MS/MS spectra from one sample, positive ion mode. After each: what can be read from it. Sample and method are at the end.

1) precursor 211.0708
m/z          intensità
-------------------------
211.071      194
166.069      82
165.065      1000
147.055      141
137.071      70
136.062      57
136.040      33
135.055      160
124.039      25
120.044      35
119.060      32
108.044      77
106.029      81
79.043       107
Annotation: Tentatively 2-hydroxy-3-(pyridine-3-carbonylamino)propanoic acid, O=C(NCC(O)C(=O)O)c1cccnc1 (C9H10N2O4, [M+H]+). Estimated probability 0.67. tR 0.4 min.
Structure candidates for C9H10N2O4 [M+H]+, most likely first: 2-hydroxy-3-(pyridine-3-carbonylamino)propanoic acid, O=C(NCC(O)C(=O)O)c1cccnc1 0.67; something else 0.33
Peak assignments: 211.071 C9H11N2O4+ (precursor); 165.065 C8H9N2O2+ (CH2O2 lost); 147.055 C8H7N2O+ (CH2O2 + H2O lost); 137.071 C7H9N2O+ (C2H2O3 lost); 135.055 C7H7N2O+ (C2H4O3 lost); 108.044 C6H6NO+; 106.029 C6H4NO+

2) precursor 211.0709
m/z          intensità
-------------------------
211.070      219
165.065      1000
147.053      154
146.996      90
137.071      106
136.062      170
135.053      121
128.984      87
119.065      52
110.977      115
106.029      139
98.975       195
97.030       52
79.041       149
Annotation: Tentatively 2-hydroxy-3-(pyridine-3-carbonylamino)propanoic acid, O=C(NCC(O)C(=O)O)c1cccnc1 (C9H10N2O4, [M+H]+). Likely class: Pyridines and derivatives. Estimated probability 0.63. tR 0.5 min.
Structure candidates for C9H10N2O4 [M+H]+, most likely first: 2-hydroxy-3-(pyridine-3-carbonylamino)propanoic acid, O=C(NCC(O)C(=O)O)c1cccnc1 0.63; something else 0.37
Peak assignments: 211.070 C9H11N2O4+ (precursor); 165.065 C8H9N2O2+ (CH2O2 lost); 137.071 C7H9N2O+ (C2H2O3 lost); 136.062 C7H8N2O+•; 106.029 C6H4NO+; 79.041 C5H5N+•

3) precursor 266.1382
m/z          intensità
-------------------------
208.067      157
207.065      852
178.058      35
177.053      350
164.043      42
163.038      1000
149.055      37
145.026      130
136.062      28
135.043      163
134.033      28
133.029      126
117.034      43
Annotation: Tentatively Caffeoylcholine, C[N+](C)(C)CCOC(=O)C=Cc1ccc(O)c(O)c1 (C14H20NO4, [M]+). Estimated probability 0.68. tR 0.8 min.
Structure candidates for C14H20NO4 [M]+, most likely first: Caffeoylcholine, C[N+](C)(C)CCOC(=O)C=Cc1ccc(O)c(O)c1 0.68; something else 0.32
Peak assignments: 207.065 C11H11O4+ (C3H9N lost); 177.053 C10H9O3+ (C4H11NO lost); 163.038 C9H7O3+; 135.043 C8H7O2+; 133.029 C8H5O2+

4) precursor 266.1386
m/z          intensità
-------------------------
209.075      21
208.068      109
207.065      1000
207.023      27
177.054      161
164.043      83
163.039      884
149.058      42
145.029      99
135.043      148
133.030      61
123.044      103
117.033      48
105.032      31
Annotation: Tentatively Caffeoylcholine, C[N+](C)(C)CCOC(=O)C=Cc1ccc(O)c(O)c1 (C14H20NO4, [M]+). Estimated probability 0.69. tR 0.9 min.
Structure candidates for C14H20NO4 [M]+, most likely first: Caffeoylcholine, C[N+](C)(C)CCOC(=O)C=Cc1ccc(O)c(O)c1 0.69; something else 0.31
Peak assignments: 207.065 C11H11O4+ (C3H9N lost); 177.054 C10H9O3+ (C4H11NO lost); 163.039 C9H7O3+; 145.029 C9H5O2+; 123.044 C7H7O2+; 117.033 C8H5O+

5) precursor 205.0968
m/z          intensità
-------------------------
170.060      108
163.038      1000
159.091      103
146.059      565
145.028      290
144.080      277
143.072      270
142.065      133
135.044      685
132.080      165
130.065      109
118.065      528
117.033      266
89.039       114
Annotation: Ion formula C11H13N2O2+; adduct and structure open. Estimated probability 1.00. tR 0.9 min.
Peak assignments: 170.060 C11H8NO+ (H2O + NH3 lost); 159.091 C10H11N2+ (CH2O2 lost); 146.059 C9H8NO+ (C2H5NO lost); 145.028 C9H5O2+ (C2H8N2 lost); 144.080 C10H10N+ (CH3NO2 lost); 143.072 C10H9N+•; 142.065 C10H8N+ (CH5NO2 lost); 135.044 C8H7O2+ (C3H6N2 lost); 132.080 C9H10N+ (C2H3NO2 lost); 130.065 C9H8N+ (C2H5NO2 lost); 118.065 C8H8N+ (C3H5NO2 lost); 117.033 C8H5O+ (C3H8N2O lost); 89.039 C7H5+

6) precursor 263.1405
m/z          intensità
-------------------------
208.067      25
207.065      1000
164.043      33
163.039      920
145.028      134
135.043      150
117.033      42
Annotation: Tentative composition C14H19N2O3+. This scan alone may not settle the call. Estimated probability 0.78. tR 1.3 min.
Peak assignments: 163.039 C9H7O3+; 145.028 C9H5O2+; 135.043 C8H7O2+; 117.033 C8H5O+

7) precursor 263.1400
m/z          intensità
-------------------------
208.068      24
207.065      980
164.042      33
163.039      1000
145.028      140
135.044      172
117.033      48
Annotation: Reads as calcium adduct ion (CaC10H25NO4+). Estimated probability 0.52. tR 1.3 min.

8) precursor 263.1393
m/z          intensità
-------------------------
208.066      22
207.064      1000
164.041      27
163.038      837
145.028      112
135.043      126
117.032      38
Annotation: Reads as calcium adduct ion (CaC10H25NO4+). Estimated probability 0.52. tR 1.4 min.

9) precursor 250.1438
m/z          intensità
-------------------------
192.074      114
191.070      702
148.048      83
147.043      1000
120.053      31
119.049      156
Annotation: Tentatively 4-Coumaroylcholine, C[N+](C)(C)CCOC(=O)C=Cc1ccc(O)cc1 (C14H20NO3, [M]+). Likely class: Cinnamic acids and derivatives. Estimated probability 0.61. tR 1.9 min.
Structure candidates for C14H20NO3 [M]+, most likely first: 4-Coumaroylcholine, C[N+](C)(C)CCOC(=O)C=Cc1ccc(O)cc1 0.61; something else 0.39
Peak assignments: 191.070 C11H11O3+ (C3H9N lost); 147.043 C9H7O2+; 119.049 C8H7O+

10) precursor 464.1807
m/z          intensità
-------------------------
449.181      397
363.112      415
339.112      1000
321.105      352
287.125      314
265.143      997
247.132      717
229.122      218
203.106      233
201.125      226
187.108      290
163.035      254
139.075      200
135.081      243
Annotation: No confident formula. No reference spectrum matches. tR 2.1 min.

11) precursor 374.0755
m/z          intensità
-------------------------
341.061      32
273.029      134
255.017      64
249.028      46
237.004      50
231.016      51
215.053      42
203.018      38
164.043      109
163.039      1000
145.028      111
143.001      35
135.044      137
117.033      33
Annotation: No confident formula. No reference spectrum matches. tR 2.1 min.

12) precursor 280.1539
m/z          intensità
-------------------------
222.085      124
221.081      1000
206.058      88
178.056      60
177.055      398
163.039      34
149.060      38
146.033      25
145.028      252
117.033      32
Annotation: Likely Feruloylcholine, COc1cc(C=CC(=O)OCC[N+](C)(C)C)ccc1O (C15H22NO4, [M]+). Estimated probability 0.77. tR 2.8 min.
Structure candidates for C15H22NO4 [M]+, most likely first: Feruloylcholine, COc1cc(C=CC(=O)OCC[N+](C)(C)C)ccc1O 0.77; COc1ccc(C=CC(=O)OCC[N+](C)(C)C)cc1O 0.05; something else 0.18
Peak assignments: 221.081 C12H13O4+ (C3H9N lost); 177.055 C10H9O3+ feruloyl acylium; 145.028 C9H5O2+

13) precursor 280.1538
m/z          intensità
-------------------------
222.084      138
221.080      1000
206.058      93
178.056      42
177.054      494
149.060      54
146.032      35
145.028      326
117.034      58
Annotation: Likely Feruloylcholine, COc1cc(C=CC(=O)OCC[N+](C)(C)C)ccc1O (C15H22NO4, [M]+). Estimated probability 0.77. tR 2.9 min.
Structure candidates for C15H22NO4 [M]+, most likely first: Feruloylcholine, COc1cc(C=CC(=O)OCC[N+](C)(C)C)ccc1O 0.77; COc1ccc(C=CC(=O)OCC[N+](C)(C)C)cc1O 0.05; something else 0.18
Peak assignments: 221.080 C12H13O4+ (C3H9N lost); 177.054 C10H9O3+ feruloyl acylium; 149.060 C9H9O2+; 145.028 C9H5O2+; 117.034 C8H5O+

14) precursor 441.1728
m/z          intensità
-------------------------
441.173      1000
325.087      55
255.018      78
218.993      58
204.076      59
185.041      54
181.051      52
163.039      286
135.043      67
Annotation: Tentative composition C19H30NaO10+. Another ion of the same compound would help confirm this. Estimated probability 0.71. tR 3.1 min.
Peak assignments: 441.173 C19H30NaO10+ (precursor); 325.087 C13H18NaO8+; 204.076 C10H13NaO3+•; 185.041 C6H10NaO5+; 163.039 C9H7O3+; 135.043 C8H7O2+

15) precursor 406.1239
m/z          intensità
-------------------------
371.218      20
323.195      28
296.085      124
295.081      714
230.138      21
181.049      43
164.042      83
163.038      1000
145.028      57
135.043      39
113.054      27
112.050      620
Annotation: Tentative composition C18H20N3O8+. Estimated probability 0.63. tR 3.2 min.
Peak assignments: 295.081 C14H15O7+; 181.049 C9H9O4+; 163.038 C9H7O3+; 145.028 C9H5O2+; 112.050 C4H6N3O+

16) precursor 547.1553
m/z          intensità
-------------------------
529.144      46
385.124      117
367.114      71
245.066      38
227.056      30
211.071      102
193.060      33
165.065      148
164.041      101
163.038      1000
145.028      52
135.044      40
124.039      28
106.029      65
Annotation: Candidate ion formulas, none certain: C25H27N2O12+ (91% of fragment height). Top candidate: [M+H]+ of C25H26N2O12. Under C25H27N2O12+: fragment formulas: 529.144 C25H25N2O11+, 385.124 C16H21N2O9+, 367.114 C16H19N2O8+, 211.071 C9H11N2O4+, 165.065 C8H9N2O2+, 163.038 C9H7O3+, 145.028 C9H5O2+, 106.029 C6H4NO+. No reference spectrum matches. tR 3.2 min.

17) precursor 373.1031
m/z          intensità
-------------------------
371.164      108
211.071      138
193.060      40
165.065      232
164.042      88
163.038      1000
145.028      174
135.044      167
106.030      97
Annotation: C18H17N2O7+; most likely C18H16N2O7 as [M+H]+. No structure assigned. Estimated probability 0.79. tR 3.3 min.
Structure candidates for C18H16N2O7 [M+H]+, most likely first: O=C(C=Cc1ccc(O)c(O)c1)OCC(NC(=O)c1cccnc1)C(=O)O (in silico) 0.15; O=C(C=Cc1ccc(O)c(O)c1)NC(Cc1ccc([N+](=O)[O-])cc1)C(=O)O 0.08; something else 0.77
Peak assignments: 211.071 C9H11N2O4+; 165.065 C8H9N2O2+; 163.038 C9H7O3+; 145.028 C9H5O2+; 135.044 C8H7O2+

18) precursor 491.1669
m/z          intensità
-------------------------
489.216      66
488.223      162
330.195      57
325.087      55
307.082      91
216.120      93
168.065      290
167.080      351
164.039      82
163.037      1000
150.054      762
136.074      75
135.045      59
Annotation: Fragments with one fitting formula: 168.065 C8H10NO3+. No confident formula. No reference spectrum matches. tR 3.3 min.

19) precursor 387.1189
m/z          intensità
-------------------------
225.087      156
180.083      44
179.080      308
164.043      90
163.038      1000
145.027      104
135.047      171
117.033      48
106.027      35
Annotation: Tentative composition C19H19N2O7+. Estimated probability 0.54. tR 3.4 min.
Peak assignments: 225.087 C10H13N2O4+; 179.080 C9H11N2O2+; 163.038 C9H7O3+; 145.027 C9H5O2+; 117.033 C8H5O+

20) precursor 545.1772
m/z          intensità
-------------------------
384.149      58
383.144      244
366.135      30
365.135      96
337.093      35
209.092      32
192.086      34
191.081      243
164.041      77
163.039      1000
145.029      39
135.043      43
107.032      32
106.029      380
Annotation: Candidate ion formulas, none certain: C26H29N2O11+ (88% of fragment height). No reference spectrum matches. tR 3.4 min.

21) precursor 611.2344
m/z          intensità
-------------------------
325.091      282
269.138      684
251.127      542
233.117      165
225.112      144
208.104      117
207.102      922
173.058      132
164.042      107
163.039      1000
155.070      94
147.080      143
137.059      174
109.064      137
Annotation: Tentative composition C29H39O14+. Estimated probability 0.87. tR 3.7 min.
Peak assignments: 325.091 C15H17O8+; 269.138 C14H21O5+; 251.127 C14H19O4+; 233.117 C14H17O3+; 225.112 C12H17O4+; 207.102 C12H15O3+; 163.039 C9H7O3+; 155.070 C8H11O3+; 147.080 C10H11O+; 137.059 C8H9O2+; 109.064 C7H9O+

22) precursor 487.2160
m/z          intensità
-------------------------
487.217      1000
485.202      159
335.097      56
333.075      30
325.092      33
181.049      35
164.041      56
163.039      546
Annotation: C21H36NaO11+; most likely C21H36O11 as [M+Na]+. No structure assigned. This scan alone may not settle the call. Estimated probability 0.88. tR 3.7 min.
Peak assignments: 487.217 C21H36NaO11+ (precursor); 335.097 C13H19O10+; 181.049 C9H9O4+; 163.039 C9H7O3+

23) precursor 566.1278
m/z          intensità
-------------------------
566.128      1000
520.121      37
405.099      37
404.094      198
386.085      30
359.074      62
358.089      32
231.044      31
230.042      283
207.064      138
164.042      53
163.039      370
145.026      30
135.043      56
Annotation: [M+Na]+ of C26H25NO12; a weak lead is O=C(C=Cc1ccc(O)c(O)c1)OC1CC(O)(C(=O)O)CC(O)C1OC(=O)CC1(O)C(=O)Nc2ccccc21 or something close to it. Likely class: Organooxygen compounds. Estimated probability 0.51. tR 3.8 min.
Structure candidates for C26H25NO12 [M+Na]+, most likely first: O=C(C=Cc1ccc(O)c(O)c1)OC1CC(O)(C(=O)O)CC(OC(=O)CC2(O)C(=O)Nc3ccccc32)C1O 0.26; O=C(C=Cc1ccc(O)c(O)c1)OC1CC(O)(C(=O)O)CC(O)C1OC(=O)CC1(O)C(=O)Nc2ccccc21 0.24; O=C(C=Cc1ccc(O)c(O)c1)OC1C(O)CC(O)(C(=O)O)CC1OC(=O)CC1(O)C(=O)Nc2ccccc21 (in silico) 0.03; something else 0.47
Peak assignments: 566.128 C26H25NNaO12+ (precursor); 520.121 C25H23NNaO10+ (CH2O2 lost); 404.094 C17H19NNaO9+; 358.089 C16H17NNaO7+; 230.042 C10H9NNaO4+; 207.064 C11H11O4+; 163.039 C9H7O3+; 145.026 C7H6NaO2+

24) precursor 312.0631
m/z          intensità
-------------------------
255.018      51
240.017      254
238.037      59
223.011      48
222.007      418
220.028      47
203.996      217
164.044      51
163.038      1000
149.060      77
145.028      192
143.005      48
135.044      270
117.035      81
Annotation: Reads as calcium adduct ion (CaC11H16N2O6+). Estimated probability 0.56. tR 3.9 min.

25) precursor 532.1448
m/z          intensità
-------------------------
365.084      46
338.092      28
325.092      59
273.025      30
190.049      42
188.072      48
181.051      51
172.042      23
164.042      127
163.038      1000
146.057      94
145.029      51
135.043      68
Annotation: Tentative composition C25H26NO12+. Estimated probability 0.80. tR 3.9 min.
Peak assignments: 365.084 C17H17O9+; 325.092 C15H17O8+; 190.049 C10H8NO3+; 163.038 C9H7O3+; 145.029 C9H5O2+; 135.043 C8H7O2+

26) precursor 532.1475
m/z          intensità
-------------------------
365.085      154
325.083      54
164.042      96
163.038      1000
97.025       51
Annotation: Tentative composition C25H26NO12+. This scan alone may not settle the call. Estimated probability 0.78. tR 3.9 min.
Peak assignments: 365.085 C17H17O9+; 163.038 C9H7O3+

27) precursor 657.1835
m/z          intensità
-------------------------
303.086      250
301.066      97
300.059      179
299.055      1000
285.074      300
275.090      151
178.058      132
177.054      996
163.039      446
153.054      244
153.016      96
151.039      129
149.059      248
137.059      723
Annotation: C32H33O15+; most likely C32H32O15 as [M+H]+. No structure assigned. Estimated probability 0.87. tR 4.1 min.
Peak assignments: 303.086 C16H15O6+; 299.055 C16H11O6+; 285.074 C16H13O5+; 275.090 C15H15O5+; 177.054 C10H9O3+; 163.039 C9H7O3+; 153.054 C8H9O3+; 151.039 C8H7O3+; 149.059 C9H9O2+; 137.059 C8H9O2+

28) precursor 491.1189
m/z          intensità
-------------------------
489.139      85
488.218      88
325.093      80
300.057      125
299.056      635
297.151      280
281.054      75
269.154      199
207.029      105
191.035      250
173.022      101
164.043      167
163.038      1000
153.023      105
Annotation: Ion formula C23H23O12+; adduct and structure open. This scan alone may not settle the call. tR 4.1 min.

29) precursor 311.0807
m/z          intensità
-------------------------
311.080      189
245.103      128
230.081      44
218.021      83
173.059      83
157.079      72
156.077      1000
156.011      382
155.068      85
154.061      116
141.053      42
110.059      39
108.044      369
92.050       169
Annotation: Likely Sulfadimethoxine, COc1cc(NS(=O)(=O)c2ccc(N)cc2)nc(OC)n1 (C12H14N4O4S, [M+H]+). Estimated probability 0.79. tR 4.4 min.
Structure candidates for C12H14N4O4S [M+H]+, most likely first: Sulfadimethoxine, COc1cc(NS(=O)(=O)c2ccc(N)cc2)nc(OC)n1 0.79; sulphamoprine, COc1cc(OC)nc(NS(=O)(=O)c2ccc(N)cc2)n1 0.09; Sulfadoxine, COc1ncnc(NS(=O)(=O)c2ccc(N)cc2)c1OC 0.05; something else 0.07
Peak assignments: 311.080 C12H15N4O4S+ (precursor); 245.103 C12H13N4O2+ (H2O2S lost); 156.077 C6H10N3O2+; 156.011 C6H6NO2S+; 154.061 C6H8N3O2+; 108.044 C6H6NO+; 92.050 C6H6N+

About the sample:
Source given for the study: food metagenome
MS platform: maXis
Extract: ethanol-water
Method: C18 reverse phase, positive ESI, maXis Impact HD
Material: food
Title: GFOP - Food - Plate1-26;28
